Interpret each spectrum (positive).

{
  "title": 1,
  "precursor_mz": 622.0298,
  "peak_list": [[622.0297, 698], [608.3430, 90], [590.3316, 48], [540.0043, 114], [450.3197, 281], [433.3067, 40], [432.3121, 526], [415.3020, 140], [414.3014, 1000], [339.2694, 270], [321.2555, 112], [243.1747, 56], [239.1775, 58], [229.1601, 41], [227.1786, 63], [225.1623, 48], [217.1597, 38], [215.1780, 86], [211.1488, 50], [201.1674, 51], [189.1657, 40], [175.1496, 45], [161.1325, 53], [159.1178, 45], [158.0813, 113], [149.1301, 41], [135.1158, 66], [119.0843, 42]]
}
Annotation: Low-mass fragments fit 161.1325 C12H17+, 158.0813 C7H12NO3+. Retention 4.9 min.

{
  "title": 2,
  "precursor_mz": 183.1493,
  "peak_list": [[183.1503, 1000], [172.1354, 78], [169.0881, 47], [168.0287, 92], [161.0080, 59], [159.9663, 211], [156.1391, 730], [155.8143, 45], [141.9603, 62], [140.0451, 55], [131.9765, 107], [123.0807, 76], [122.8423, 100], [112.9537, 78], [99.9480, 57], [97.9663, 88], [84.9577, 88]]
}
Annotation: The ion is C10H19N2O+. A better scan would help confirm this. Retention 4.9 min.

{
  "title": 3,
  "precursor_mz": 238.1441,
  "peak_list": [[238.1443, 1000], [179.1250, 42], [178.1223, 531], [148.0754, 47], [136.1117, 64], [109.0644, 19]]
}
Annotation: Ion C13H20NO3+, likely [M+H]+ of C13H19NO3; structure open. Retention 4.9 min.
Annotated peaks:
- 136.1117: C9H14N+
- 148.0754: C9H10NO+ (loss of C4H10O2)
- 178.1223: C11H16NO+ (loss of C2H4O2)
- 238.1443: C13H20NO3+ (precursor)

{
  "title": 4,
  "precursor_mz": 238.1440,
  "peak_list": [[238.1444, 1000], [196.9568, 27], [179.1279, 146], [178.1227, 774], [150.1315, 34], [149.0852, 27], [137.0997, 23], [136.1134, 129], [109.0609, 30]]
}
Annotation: Ion C13H20NO3+, likely [M+H]+ of C13H19NO3; structure open. A better scan would help confirm this. Retention 5.0 min.
Annotated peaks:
- 178.1227: C11H16NO+ (loss of C2H4O2)
- 238.1444: C13H20NO3+ (precursor)

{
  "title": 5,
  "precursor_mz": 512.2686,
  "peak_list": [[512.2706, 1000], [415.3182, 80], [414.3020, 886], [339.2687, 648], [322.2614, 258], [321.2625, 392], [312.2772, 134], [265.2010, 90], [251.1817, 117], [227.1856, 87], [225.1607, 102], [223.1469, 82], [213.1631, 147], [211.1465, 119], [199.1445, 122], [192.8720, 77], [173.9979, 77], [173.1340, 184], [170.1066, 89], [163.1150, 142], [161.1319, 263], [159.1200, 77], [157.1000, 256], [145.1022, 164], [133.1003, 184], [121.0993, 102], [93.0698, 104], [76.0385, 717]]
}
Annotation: Low-mass fragments fit 161.1319 C12H17+, 93.0698 C7H9+. Retention 5.0 min.

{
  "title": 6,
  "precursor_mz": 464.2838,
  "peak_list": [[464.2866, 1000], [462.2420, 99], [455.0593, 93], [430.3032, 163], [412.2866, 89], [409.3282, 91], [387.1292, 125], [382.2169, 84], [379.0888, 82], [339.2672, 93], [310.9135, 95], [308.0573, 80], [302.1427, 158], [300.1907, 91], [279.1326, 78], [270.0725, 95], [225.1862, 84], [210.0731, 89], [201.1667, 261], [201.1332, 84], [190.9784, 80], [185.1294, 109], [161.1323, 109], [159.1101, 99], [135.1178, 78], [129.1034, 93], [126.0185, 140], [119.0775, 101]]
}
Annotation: Low-mass fragments fit 161.1323 C12H17+, 126.0185 C5H4NO3+. Retention 5.0 min.

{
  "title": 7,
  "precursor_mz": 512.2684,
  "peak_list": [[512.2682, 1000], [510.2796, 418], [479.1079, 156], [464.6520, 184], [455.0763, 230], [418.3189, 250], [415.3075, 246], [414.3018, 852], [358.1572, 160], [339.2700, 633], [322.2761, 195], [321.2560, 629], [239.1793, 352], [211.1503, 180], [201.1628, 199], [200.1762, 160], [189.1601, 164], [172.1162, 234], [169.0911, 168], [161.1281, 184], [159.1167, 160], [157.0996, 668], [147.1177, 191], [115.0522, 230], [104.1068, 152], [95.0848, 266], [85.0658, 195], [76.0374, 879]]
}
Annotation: Tentative composition C26H42NO7S+. Retention 5.0 min.

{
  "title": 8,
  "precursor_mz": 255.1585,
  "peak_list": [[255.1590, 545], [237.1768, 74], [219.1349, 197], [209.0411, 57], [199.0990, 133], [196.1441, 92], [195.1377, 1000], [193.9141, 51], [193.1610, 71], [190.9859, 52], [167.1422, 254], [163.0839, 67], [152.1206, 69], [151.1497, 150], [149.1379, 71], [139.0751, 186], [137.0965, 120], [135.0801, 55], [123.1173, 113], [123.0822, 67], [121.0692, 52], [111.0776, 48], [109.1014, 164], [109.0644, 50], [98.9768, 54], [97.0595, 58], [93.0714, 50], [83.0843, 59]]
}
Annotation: Ion C14H23O4+, likely [M+H]+ of C14H22O4; structure open. A better scan would help confirm this. Retention 5.0 min.
Annotated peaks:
- 109.0644: C7H9O+
- 109.1014: C8H13+
- 123.1173: C9H15+
- 135.0801: C9H11O+
- 137.0965: C9H13O+
- 139.0751: C8H11O2+
- 167.1422: C11H19O+ (loss of C3H4O3)
- 195.1377: C12H19O2+ (loss of C2H4O2)
- 255.1590: C14H23O4+ (precursor)

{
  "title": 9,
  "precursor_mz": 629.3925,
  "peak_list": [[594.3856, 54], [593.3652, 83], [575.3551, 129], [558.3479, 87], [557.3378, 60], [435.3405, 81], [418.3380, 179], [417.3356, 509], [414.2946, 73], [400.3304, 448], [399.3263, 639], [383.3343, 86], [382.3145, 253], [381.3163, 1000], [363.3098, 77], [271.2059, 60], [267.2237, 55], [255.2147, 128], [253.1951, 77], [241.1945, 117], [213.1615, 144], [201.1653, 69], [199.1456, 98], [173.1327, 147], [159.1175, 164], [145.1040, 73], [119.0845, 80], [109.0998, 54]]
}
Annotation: Ion C33H57O11+, likely [M+H]+ of C33H56O11; structure open. Retention 5.0 min.

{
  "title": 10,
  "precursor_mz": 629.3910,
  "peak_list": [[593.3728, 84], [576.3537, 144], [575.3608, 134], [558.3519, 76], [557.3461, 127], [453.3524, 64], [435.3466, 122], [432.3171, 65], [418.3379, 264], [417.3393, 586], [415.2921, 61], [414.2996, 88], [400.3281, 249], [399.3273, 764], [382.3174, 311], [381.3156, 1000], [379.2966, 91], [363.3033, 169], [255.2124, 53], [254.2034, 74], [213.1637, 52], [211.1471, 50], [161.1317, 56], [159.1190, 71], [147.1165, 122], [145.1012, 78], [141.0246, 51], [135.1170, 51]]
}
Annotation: Tentative composition C33H57O11+. A better scan would help confirm this. Retention 5.0 min.

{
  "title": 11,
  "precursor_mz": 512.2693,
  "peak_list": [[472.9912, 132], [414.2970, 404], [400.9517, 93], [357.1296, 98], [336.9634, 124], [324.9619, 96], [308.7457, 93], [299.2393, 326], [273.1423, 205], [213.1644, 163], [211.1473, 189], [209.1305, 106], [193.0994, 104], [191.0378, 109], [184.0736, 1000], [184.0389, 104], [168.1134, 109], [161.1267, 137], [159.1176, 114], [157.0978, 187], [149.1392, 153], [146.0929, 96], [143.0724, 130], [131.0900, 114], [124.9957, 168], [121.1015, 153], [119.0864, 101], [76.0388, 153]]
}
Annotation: Low-mass fragments fit 149.1392 C5H17N4O+, 76.0388 C2H6NO2+. Retention 5.0 min.

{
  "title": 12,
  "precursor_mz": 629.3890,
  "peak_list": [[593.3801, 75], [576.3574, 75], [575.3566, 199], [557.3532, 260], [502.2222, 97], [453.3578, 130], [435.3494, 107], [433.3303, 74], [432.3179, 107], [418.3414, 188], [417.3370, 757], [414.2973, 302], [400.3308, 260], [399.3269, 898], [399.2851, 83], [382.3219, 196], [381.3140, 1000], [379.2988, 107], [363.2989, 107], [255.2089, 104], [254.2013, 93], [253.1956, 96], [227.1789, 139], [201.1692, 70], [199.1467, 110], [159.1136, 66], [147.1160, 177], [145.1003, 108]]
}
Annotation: Ion C33H57O11+, likely [M+H]+ of C33H56O11; structure open. Retention 5.0 min.

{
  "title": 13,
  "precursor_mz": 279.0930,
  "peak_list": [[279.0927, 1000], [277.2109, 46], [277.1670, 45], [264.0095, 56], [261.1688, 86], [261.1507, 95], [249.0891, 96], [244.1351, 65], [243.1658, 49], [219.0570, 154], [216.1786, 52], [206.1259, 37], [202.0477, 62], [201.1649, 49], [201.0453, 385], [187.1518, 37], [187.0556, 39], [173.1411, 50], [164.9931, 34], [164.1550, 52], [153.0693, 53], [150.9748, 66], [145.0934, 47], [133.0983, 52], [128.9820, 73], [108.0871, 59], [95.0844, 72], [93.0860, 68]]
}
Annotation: [M+H]+ of C18H15OP; best candidate, uncertain: Triphenylphosphine oxide, O=P(c1ccccc1)(c1ccccc1)c1ccccc1. Retention 5.1 min.

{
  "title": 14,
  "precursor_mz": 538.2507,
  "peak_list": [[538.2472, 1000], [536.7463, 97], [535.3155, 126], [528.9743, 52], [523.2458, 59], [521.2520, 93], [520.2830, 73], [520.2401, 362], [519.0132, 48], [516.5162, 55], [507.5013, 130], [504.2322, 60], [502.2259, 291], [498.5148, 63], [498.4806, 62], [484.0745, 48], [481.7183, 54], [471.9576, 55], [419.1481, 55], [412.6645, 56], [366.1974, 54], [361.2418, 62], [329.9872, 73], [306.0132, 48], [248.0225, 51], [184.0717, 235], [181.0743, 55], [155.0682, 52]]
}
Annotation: Precursor loses H2O to 520.2401. Retention 5.1 min.

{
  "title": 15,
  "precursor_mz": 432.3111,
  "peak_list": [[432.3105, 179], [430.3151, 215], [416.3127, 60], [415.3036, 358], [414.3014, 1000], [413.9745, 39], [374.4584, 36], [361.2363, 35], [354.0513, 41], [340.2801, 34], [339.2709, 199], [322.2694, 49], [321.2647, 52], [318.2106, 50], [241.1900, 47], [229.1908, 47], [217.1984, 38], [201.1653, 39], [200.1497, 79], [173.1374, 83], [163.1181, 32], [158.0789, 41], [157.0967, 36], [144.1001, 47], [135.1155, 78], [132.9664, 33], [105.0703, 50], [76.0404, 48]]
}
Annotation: The ion is C26H42NO4+. Retention 5.1 min.

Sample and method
Organism or sample type: Homo sapiens
Acquired on: maXis 4G
Preparation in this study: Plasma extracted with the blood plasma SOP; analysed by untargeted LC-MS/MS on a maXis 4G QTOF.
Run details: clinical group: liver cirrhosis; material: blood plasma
Study: Nobel twin study blood plasma
